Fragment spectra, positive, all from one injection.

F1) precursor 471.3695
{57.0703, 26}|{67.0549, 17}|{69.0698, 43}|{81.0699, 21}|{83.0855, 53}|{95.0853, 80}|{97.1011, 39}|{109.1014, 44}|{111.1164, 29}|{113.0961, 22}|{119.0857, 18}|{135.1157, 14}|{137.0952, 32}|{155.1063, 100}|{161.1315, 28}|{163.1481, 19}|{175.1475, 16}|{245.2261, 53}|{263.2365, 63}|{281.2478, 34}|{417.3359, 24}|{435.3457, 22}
Tentative composition C27H51O6+.
Peak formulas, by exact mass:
- 57.0703: C4H9+
- 67.0549: C5H7+
- 69.0698: C5H9+
- 81.0699: C6H9+
- 83.0855: C6H11+
- 95.0853: C7H11+
- 97.1011: C7H13+
- 109.1014: C8H13+
- 111.1164: C8H15+
- 113.0961: C7H13O+
- 119.0857: C9H11+
- 135.1157: C10H15+
- 137.0952: C9H13O+
- 155.1063: C9H15O2+
- 161.1315: C12H17+
- 163.1481: C12H19+
- 175.1475: C13H19+
- 245.2261: C18H29+
- 263.2365: C18H31O+
- 281.2478: C18H33O2+
- 417.3359: C27H45O3+ (loss of 3 H2O)
- 435.3457: C27H47O4+ (loss of 2 H2O)

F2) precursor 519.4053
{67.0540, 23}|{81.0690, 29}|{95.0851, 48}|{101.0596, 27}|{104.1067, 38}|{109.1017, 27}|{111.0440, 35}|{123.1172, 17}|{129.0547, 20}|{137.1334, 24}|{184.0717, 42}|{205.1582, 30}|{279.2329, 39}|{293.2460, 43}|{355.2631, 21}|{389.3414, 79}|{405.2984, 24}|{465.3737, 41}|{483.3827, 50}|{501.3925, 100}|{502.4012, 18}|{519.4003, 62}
Neutral losses: H2O to 501.3925, 2 H2O to 483.3827. Small ions: 129.0547 C6H9O3+, 111.0440 C6H7O2+, 104.1067 C5H14NO+, 101.0596 C5H9O2+, 95.0851 C7H11+, 67.0540 C5H7+. No confident formula. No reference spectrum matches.

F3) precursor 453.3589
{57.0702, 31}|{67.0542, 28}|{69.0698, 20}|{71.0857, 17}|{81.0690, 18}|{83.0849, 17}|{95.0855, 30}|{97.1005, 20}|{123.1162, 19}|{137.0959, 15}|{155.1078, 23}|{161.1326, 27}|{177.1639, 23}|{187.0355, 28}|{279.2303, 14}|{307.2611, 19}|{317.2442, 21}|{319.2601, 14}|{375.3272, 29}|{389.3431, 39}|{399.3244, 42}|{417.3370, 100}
Tentative composition C27H49O5+.
Peak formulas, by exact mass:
- 57.0702: C4H9+
- 67.0542: C5H7+
- 69.0698: C5H9+
- 71.0857: C5H11+
- 81.0690: C6H9+
- 83.0849: C6H11+
- 95.0855: C7H11+
- 97.1005: C7H13+
- 123.1162: C9H15+
- 137.0959: C9H13O+
- 161.1326: C12H17+
- 177.1639: C13H21+
- 399.3244: C27H43O2+ (loss of 3 H2O)

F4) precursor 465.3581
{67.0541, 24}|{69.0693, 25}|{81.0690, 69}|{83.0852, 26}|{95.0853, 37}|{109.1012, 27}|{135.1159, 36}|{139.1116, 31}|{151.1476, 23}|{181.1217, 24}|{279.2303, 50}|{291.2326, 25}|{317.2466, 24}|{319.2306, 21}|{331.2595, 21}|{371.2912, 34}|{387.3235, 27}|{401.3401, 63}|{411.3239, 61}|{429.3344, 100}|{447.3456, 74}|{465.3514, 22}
Composition C28H49O5+; not identified further.
Possible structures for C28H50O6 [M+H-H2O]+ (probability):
- Sekothrixide, CCC(O)C(C)C(O)C(C)C(O)C(C)C1CC=C(C)CC(C)CC(C)CC(C)C(=O)CC(=O)O1 (25%)
- other (75%)
Peak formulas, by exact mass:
- 67.0541: C5H7+
- 69.0693: C5H9+
- 81.0690: C6H9+
- 83.0852: C6H11+
- 95.0853: C7H11+
- 109.1012: C8H13+
- 135.1159: C10H15+
- 139.1116: C9H15O+
- 151.1476: C11H19+
- 181.1217: C11H17O2+
- 317.2466: C21H33O2+
- 401.3401: C27H45O2+ (loss of CH2O2 + H2O)
- 447.3456: C28H47O4+ (loss of H2O)
- 465.3514: C28H49O5+ precursor

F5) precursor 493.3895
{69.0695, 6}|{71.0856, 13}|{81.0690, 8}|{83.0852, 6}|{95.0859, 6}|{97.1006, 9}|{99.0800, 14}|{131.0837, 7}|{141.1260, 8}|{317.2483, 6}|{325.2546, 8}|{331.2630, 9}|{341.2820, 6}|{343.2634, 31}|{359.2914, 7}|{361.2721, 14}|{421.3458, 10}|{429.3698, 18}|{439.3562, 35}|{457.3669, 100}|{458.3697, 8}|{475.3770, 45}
Ion C30H53O5+, likely [M+H]+ of C30H52O5; structure open. Class: Fatty Acyls.
Peak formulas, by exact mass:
- 69.0695: C5H9+
- 71.0856: C5H11+
- 81.0690: C6H9+
- 83.0852: C6H11+
- 95.0859: C7H11+
- 97.1006: C7H13+
- 99.0800: C6H11O+
- 331.2630: C22H35O2+
- 421.3458: C30H45O+ (loss of H8O4)
- 439.3562: C30H47O2+ (loss of 3 H2O)
- 457.3669: C30H49O3+ (loss of 2 H2O)
- 475.3770: C30H51O4+ (loss of H2O)

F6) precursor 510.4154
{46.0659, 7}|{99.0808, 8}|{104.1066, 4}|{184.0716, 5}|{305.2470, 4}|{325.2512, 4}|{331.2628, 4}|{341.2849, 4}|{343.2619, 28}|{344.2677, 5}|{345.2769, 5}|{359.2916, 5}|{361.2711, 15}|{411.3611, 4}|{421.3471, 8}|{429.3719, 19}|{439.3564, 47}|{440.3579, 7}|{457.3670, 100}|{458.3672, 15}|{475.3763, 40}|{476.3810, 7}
Tentative composition C30H56NO5+. This ion alone may not settle the call.
Peak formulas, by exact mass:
- 99.0808: C6H11O+
- 305.2470: C20H33O2+
- 421.3471: C30H45O+ (loss of H11NO4)
- 429.3719: C29H49O2+ (loss of CH7NO3)
- 439.3564: C30H47O2+ (loss of H9NO3)
- 457.3670: C30H49O3+ (loss of 2 H2O + NH3)
- 475.3763: C30H51O4+ (loss of H2O + NH3)

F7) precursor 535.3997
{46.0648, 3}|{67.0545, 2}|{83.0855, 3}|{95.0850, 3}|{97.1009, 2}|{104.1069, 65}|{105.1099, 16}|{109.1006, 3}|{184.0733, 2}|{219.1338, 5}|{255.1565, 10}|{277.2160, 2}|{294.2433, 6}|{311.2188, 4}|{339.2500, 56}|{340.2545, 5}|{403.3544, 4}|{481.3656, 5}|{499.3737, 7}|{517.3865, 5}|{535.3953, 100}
Tentative composition C32H55O6+. This spectrum alone may not be enough to confirm it.

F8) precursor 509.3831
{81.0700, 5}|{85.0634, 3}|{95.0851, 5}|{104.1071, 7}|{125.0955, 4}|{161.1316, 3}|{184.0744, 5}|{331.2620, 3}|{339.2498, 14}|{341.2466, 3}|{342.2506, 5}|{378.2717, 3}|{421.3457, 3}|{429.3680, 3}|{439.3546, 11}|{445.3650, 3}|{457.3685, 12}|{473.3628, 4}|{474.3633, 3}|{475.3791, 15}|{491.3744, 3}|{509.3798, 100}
Neutral losses: CH2O2 + H2O to 445.3650. Small ions: 125.0955 C8H13O+, 104.1071 C5H14NO+, 95.0851 C7H11+, 81.0700 C6H9+. No confident formula. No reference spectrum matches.

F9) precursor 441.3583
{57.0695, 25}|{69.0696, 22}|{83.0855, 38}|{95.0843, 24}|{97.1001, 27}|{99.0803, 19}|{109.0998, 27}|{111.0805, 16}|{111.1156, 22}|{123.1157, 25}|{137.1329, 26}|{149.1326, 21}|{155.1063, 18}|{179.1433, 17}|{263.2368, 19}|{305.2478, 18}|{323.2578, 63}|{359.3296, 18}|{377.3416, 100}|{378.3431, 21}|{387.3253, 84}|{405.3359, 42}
Ion C26H49O5+, likely [M+H]+ of C26H48O5; structure open. Class: Fatty Acyls.
Peak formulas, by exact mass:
- 57.0695: C4H9+
- 69.0696: C5H9+
- 83.0855: C6H11+
- 97.1001: C7H13+
- 99.0803: C6H11O+
- 111.0805: C7H11O+
- 123.1157: C9H15+
- 137.1329: C10H17+
- 149.1326: C11H17+
- 155.1063: C9H15O2+
- 179.1433: C12H19O+
- 263.2368: C18H31O+
- 323.2578: C20H35O3+
- 359.3296: C25H43O+ (loss of CH6O4)
- 377.3416: C25H45O2+ (loss of CH2O2 + H2O)
- 387.3253: C26H43O2+ (loss of 3 H2O)
- 405.3359: C26H45O3+ (loss of 2 H2O)

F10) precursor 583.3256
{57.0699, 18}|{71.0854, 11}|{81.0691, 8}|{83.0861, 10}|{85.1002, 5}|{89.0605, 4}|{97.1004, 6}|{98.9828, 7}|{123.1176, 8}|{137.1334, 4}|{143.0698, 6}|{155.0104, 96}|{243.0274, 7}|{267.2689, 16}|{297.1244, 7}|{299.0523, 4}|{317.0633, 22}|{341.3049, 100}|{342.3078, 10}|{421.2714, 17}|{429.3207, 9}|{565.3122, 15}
Probably LPI 18:0, C27H53O12P, as [M+H-H2O]+.
Peak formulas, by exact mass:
- 57.0699: C4H9+
- 71.0854: C5H11+
- 81.0691: C6H9+
- 83.0861: C6H11+
- 85.1002: C6H13+
- 89.0605: C4H9O2+
- 97.1004: C7H13+
- 123.1176: C9H15+
- 143.0698: C7H11O3+
- 155.0104: C3H8O5P+
- 297.1244: C15H22O4P+
- 299.0523: C9H16O9P+
- 317.0633: C9H18O10P+
- 341.3049: C21H41O3+
- 421.2714: C21H42O6P+
- 429.3207: C24H45O6+
- 565.3122: C27H50O10P+ (loss of H2O)

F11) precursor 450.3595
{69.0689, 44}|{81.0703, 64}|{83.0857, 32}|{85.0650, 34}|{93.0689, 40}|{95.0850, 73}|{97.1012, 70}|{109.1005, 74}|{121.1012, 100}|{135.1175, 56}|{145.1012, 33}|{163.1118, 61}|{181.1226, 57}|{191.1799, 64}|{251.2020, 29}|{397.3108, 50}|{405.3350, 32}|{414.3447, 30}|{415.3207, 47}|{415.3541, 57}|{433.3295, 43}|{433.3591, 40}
Composition C27H48NO4+; not identified further. This scan alone may not settle the call.
Peak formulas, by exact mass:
- 69.0689: C5H9+
- 81.0703: C6H9+
- 83.0857: C6H11+
- 85.0650: C5H9O+
- 93.0689: C7H9+
- 95.0850: C7H11+
- 97.1012: C7H13+
- 109.1005: C8H13+
- 121.1012: C9H13+
- 135.1175: C10H15+
- 145.1012: C11H13+
- 163.1118: C11H15O+
- 181.1226: C11H17O2+
- 191.1799: C14H23+
- 405.3350: C26H45O3+ (loss of CH3NO)
- 415.3207: C27H43O3+ (loss of H2O + NH3)
- 433.3295: C27H45O4+ (loss of NH3)

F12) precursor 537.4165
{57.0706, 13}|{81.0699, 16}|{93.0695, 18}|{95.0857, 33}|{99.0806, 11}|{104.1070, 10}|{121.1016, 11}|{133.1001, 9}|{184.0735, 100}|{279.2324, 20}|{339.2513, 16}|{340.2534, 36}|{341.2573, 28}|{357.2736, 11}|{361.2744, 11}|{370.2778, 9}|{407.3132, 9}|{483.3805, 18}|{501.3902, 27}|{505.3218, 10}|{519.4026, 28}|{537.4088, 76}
Small ions: 104.1070 C5H14NO+, 99.0806 C6H11O+, 95.0857 C7H11+, 93.0695 C7H9+, 81.0699 C6H9+. No confident formula. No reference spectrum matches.

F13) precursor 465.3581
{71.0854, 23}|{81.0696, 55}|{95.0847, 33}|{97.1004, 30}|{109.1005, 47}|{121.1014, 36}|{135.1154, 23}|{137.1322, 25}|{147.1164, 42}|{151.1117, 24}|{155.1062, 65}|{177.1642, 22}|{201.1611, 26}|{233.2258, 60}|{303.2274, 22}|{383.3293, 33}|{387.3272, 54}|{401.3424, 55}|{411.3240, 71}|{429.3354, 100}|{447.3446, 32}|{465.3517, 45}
Tentative composition C28H49O5+.
Peak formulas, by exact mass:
- 71.0854: C5H11+
- 81.0696: C6H9+
- 95.0847: C7H11+
- 97.1004: C7H13+
- 109.1005: C8H13+
- 121.1014: C9H13+
- 137.1322: C10H17+
- 147.1164: C11H15+
- 151.1117: C10H15O+
- 155.1062: C9H15O2+
- 177.1642: C13H21+
- 233.2258: C17H29+
- 383.3293: C27H43O+ (loss of CH6O4)
- 411.3240: C28H43O2+ (loss of 3 H2O)
- 429.3354: C28H45O3+ (loss of 2 H2O)
- 465.3517: C28H49O5+ precursor

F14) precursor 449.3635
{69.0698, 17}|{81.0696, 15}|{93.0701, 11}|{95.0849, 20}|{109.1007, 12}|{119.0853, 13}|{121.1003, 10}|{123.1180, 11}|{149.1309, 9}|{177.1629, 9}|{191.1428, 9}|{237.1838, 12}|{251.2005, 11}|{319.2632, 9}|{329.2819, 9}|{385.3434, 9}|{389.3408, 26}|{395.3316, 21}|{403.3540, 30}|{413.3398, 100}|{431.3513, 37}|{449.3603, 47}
Tentative composition C28H49O4+.
Peak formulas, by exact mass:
- 69.0698: C5H9+
- 81.0696: C6H9+
- 93.0701: C7H9+
- 95.0849: C7H11+
- 109.1007: C8H13+
- 119.0853: C9H11+
- 121.1003: C9H13+
- 177.1629: C13H21+
- 191.1428: C13H19O+
- 237.1838: C15H25O2+
- 251.2005: C16H27O2+
- 319.2632: C21H35O2+
- 389.3408: C26H45O2+ (loss of C2H4O2)
- 413.3398: C28H45O2+ (loss of 2 H2O)
- 431.3513: C28H47O3+ (loss of H2O)
- 449.3603: C28H49O4+ precursor

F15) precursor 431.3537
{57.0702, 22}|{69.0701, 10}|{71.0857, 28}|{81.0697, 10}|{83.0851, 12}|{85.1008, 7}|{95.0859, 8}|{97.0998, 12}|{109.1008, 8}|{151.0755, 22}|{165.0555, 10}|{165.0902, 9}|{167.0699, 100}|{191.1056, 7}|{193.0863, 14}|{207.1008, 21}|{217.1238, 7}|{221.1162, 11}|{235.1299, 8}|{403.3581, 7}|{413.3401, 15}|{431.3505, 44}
Ion C28H47O3+, likely [M+H]+ of C28H46O3; structure open.
Possible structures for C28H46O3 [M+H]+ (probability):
- CC(=CCC1=C(O)C(C)=C(C)C(=O)C1=O)CCCC(C)CCCC(C)CCCC(C)C (25%)
- CC1=C(C)C2=C(CCC(C)(CCCC(C)CCCC(C)CCCC(C)C)O2)C(=O)C1=O (19%)
- 2-hexadecyl-2,7,8-trimethyl-3,4-dihydrochromene-5,6-dione, CCCCCCCCCCCCCCCCC1(C)CCC2=C(O1)C(C)=C(C)C(=O)C2=O (3%)
- other (53%)
Peak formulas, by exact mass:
- 57.0702: C4H9+
- 69.0701: C5H9+
- 71.0857: C5H11+
- 81.0697: C6H9+
- 83.0851: C6H11+
- 85.1008: C6H13+
- 95.0859: C7H11+
- 109.1008: C8H13+
- 151.0755: C9H11O2+
- 165.0902: C10H13O2+
- 167.0699: C9H11O3+
- 191.1056: C12H15O2+
- 193.0863: C11H13O3+
- 207.1008: C12H15O3+
- 221.1162: C13H17O3+
- 413.3401: C28H45O2+ (loss of H2O)
- 431.3505: C28H47O3+ precursor

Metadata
Sample origin: Homo sapiens
MS platform: 6545 Q-TOF LC/MS
Dose: 15 uL injection
Project: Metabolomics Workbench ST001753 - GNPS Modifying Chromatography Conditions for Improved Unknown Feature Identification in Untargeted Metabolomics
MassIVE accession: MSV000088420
